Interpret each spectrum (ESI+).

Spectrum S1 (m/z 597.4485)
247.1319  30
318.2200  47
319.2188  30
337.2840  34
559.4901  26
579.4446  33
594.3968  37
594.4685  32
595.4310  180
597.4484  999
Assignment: Tentative composition C36H62NaO5+. This ion alone may not settle the call. RT = 11.3 min

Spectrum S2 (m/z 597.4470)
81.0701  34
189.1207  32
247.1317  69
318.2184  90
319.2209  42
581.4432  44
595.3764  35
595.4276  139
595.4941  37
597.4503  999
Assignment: Tentative composition C36H62NaO5+. This ion alone may not settle the call. RT = 11.5 min

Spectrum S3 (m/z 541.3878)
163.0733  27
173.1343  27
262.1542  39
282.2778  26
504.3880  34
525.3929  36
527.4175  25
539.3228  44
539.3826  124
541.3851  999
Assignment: Tentative composition C32H54NaO5+. This ion alone may not settle the call. RT = 11.3 min

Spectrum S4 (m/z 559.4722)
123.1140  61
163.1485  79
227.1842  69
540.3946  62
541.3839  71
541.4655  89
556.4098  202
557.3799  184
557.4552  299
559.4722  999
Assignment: Tentative composition C36H63O4+. RT = 11.3 min

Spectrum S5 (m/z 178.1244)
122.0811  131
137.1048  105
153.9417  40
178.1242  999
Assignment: Tentative composition C11H16NO+. This scan alone may not settle the call. RT = 11.4 min

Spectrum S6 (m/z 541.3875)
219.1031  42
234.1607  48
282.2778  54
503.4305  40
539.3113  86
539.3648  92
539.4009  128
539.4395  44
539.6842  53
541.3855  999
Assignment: Tentative composition C32H54NaO5+. This ion alone may not settle the call. RT = 11.2 min

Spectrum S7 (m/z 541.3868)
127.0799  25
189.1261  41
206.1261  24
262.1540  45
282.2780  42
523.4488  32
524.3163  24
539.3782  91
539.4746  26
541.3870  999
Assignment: Tentative composition C32H54NaO5+. This ion alone may not settle the call. RT = 11.2 min

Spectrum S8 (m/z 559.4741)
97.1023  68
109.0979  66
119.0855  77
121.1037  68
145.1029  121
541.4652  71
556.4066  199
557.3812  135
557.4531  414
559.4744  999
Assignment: Tentative composition C36H63O4+. RT = 11.3 min

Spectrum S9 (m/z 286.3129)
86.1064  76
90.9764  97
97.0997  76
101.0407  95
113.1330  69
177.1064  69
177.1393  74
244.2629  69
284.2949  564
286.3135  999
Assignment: Ion formula C18H40NO+; adduct and structure open. This scan alone may not settle the call. RT = 11.5 min

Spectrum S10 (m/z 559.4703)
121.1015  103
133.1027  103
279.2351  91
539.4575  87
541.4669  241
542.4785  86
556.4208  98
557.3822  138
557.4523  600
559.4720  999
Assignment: Tentative composition C36H63O4+. This scan alone may not settle the call. RT = 11.2 min

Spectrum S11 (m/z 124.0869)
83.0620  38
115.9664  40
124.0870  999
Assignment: Ion formula C6H10N3+; adduct and structure open. This scan alone may not settle the call. RT = 11.2 min

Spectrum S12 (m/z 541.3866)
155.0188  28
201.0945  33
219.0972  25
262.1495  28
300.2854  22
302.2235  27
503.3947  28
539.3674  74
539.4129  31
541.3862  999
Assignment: Tentative composition C32H54NaO5+. This ion alone may not settle the call. RT = 11.3 min

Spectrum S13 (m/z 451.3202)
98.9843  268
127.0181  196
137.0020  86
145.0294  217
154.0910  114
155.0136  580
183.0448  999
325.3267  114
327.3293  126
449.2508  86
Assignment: Tentative composition C23H48O6P+. This scan alone may not settle the call. RT = 11.4 min

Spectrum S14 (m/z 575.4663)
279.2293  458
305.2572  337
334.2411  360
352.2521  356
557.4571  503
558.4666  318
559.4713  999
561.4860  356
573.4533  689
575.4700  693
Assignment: Tentative composition C36H63O5+. This scan alone may not settle the call. RT = 11.2 min

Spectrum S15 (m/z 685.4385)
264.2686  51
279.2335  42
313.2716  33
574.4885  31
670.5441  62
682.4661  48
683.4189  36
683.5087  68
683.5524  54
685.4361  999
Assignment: Ion formula C42H63NaO4P+; adduct and structure open. This ion alone may not settle the call. RT = 11.5 min

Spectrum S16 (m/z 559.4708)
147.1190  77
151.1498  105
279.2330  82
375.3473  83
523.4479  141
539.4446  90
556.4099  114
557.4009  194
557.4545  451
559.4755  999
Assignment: Ion formula C36H63O4+; adduct and structure open. This scan alone may not settle the call. RT = 11.2 min

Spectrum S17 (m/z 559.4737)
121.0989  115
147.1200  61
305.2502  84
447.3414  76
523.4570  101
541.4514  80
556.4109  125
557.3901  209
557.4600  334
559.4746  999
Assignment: Tentative composition C36H63O4+. This scan alone may not settle the call. RT = 11.2 min

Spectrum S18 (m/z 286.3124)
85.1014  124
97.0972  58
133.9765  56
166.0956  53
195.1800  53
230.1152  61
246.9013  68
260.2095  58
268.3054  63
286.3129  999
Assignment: Tentative composition C18H40NO+. This scan alone may not settle the call. RT = 11.4 min

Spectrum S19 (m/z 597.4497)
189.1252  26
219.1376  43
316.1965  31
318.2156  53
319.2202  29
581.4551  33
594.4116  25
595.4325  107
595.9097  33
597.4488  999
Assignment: Tentative composition C36H62NaO5+. This ion alone may not settle the call. RT = 11.3 min

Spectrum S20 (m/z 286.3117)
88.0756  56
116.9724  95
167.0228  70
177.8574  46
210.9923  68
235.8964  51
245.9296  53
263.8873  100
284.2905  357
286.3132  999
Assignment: Tentative composition C18H40NO+. This scan alone may not settle the call. RT = 11.5 min

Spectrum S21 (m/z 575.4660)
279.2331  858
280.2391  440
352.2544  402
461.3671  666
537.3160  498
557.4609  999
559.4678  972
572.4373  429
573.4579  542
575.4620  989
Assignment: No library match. Formula: undetermined. RT = 11.5 min

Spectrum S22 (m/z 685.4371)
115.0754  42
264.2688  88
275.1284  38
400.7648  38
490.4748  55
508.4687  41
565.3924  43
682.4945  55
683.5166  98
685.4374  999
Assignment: Tentative composition C42H63NaO4P+. This ion alone may not settle the call. RT = 11.5 min

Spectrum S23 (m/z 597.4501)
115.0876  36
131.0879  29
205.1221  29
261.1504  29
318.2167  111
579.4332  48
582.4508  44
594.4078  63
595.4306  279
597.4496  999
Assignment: Tentative composition C36H62NaO5+. This ion alone may not settle the call. RT = 11.3 min

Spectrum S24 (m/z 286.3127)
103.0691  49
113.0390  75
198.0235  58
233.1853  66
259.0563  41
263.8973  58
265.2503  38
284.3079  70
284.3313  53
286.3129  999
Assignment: Tentative composition C18H40NO+. This scan alone may not settle the call. RT = 11.4 min

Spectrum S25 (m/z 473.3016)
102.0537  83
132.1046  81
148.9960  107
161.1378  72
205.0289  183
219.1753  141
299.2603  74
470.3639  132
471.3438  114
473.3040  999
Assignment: Tentative composition C23H47NaO6P+. This ion alone may not settle the call. RT = 11.2 min

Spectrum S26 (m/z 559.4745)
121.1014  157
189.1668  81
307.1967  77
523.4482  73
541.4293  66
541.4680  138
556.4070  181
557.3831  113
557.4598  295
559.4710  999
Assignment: Tentative composition C36H63O4+. RT = 11.4 min

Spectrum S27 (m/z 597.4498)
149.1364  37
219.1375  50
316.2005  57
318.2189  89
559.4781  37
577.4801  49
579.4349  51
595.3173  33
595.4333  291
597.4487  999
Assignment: Tentative composition C36H62NaO5+. This ion alone may not settle the call. RT = 11.3 min

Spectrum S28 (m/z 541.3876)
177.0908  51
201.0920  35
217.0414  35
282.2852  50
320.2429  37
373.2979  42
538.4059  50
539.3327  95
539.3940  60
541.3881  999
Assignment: Tentative composition C32H54NaO5+. This ion alone may not settle the call. RT = 11.2 min

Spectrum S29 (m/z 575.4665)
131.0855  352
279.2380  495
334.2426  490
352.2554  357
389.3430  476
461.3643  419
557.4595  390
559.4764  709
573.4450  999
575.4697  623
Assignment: Tentative composition C36H63O5+. This scan alone may not settle the call. RT = 11.5 min

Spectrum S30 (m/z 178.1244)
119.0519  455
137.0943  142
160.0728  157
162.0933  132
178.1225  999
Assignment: Ion formula C11H16NO+; adduct and structure open. This scan alone may not settle the call. RT = 11.3 min

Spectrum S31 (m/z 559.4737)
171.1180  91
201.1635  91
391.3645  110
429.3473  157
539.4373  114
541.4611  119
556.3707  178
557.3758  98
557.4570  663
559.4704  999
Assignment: Tentative composition C36H63O4+. RT = 11.1 min

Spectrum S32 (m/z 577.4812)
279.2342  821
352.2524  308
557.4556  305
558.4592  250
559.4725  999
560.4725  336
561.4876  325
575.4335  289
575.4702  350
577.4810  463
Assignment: Tentative composition C36H65O5+. This scan alone may not settle the call. RT = 11.2 min

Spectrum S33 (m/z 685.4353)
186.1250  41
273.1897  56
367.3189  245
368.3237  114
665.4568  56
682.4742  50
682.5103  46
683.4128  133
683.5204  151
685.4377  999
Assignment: Ion formula C42H63NaO4P+; adduct and structure open. This ion alone may not settle the call. RT = 11.3 min

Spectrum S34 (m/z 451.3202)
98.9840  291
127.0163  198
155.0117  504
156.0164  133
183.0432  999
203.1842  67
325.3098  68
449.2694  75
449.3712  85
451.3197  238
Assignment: A weak lead: LPA O-20:1, C23H47O6P, [M+H]+. This scan alone may not settle the call. (p = 0.68). RT = 11.4 min

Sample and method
Source: Mus musculus
MS platform: maXis
Preparation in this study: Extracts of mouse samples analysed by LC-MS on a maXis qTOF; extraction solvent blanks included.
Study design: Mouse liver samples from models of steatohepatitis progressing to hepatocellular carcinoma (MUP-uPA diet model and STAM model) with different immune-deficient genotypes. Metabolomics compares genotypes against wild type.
Run details: model: MUP-uPA
Title: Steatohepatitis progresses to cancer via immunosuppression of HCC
Tags: HCC, NAFLD, NASH
